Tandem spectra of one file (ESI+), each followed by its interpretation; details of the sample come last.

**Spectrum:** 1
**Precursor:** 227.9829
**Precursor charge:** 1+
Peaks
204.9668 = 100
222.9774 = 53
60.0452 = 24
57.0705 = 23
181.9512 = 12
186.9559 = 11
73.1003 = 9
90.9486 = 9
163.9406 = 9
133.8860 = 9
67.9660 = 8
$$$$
Reads as inorganic or metal-containing ion. Retention time: 264 s.

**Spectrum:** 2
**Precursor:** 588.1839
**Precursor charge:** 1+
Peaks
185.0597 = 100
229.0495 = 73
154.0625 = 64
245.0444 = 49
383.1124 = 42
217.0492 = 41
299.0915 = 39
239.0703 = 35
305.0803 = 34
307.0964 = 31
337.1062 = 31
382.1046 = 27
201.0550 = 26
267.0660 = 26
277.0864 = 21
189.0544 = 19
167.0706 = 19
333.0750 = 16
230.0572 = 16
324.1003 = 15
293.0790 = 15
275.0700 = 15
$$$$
Low-mass fragments fit 167.0706 C9H11O3+. Formula: undetermined. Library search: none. Retention time: 352 s.

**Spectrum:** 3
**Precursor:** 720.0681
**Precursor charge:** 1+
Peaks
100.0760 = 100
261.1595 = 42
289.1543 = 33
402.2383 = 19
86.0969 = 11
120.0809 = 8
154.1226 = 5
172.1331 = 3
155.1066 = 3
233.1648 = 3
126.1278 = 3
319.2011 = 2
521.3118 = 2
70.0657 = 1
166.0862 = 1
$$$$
Low-mass fragments fit 154.1226 C9H16NO+, 120.0809 C8H10N+, 100.0760 C5H10NO+, 86.0969 C5H12N+. Formula: undetermined. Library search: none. Retention time: 458 s.

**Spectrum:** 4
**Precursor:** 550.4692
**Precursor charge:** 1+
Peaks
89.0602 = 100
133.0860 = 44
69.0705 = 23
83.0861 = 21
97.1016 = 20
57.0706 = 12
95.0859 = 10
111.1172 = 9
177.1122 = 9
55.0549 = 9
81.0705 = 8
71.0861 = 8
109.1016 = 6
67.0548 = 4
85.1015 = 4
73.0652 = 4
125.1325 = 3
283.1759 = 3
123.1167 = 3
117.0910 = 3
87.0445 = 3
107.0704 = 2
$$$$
[M+NH4]+ of C30H60O7; a weak lead is CCCCCCCCC=CCCCCCCCCOCCOCCOCCOCCOCCOCCO or something close to it. Likely class: Organooxygen compounds. Retention time: 685 s.
Chance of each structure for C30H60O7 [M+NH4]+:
CCCCCCCCC=CCCCCCCCCOCCOCCOCCOCCOCCOCCO: 0.63
none of these: 0.37
Peak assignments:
55.0549 C4H7+
57.0706 C4H9+
67.0548 C5H7+
69.0705 C5H9+
71.0861 C5H11+
81.0705 C6H9+
83.0861 C6H11+
95.0859 C7H11+
97.1016 C7H13+
109.1016 C8H13+
111.1172 C8H15+

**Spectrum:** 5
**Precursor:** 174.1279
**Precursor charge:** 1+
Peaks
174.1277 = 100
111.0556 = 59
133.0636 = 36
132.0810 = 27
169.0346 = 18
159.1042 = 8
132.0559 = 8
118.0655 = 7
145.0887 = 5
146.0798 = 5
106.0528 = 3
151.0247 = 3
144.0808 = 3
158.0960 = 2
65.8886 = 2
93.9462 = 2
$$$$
The ion is C12H16N+. A better scan would help confirm this. Retention time: 842 s.

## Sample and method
Instrument: Q Exactive HF
Preparation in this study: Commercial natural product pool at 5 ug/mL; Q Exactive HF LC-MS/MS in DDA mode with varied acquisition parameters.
Sample: dose: 5 ug/mL; material: commercial natural products pool; method: DDA, Top 5
Study: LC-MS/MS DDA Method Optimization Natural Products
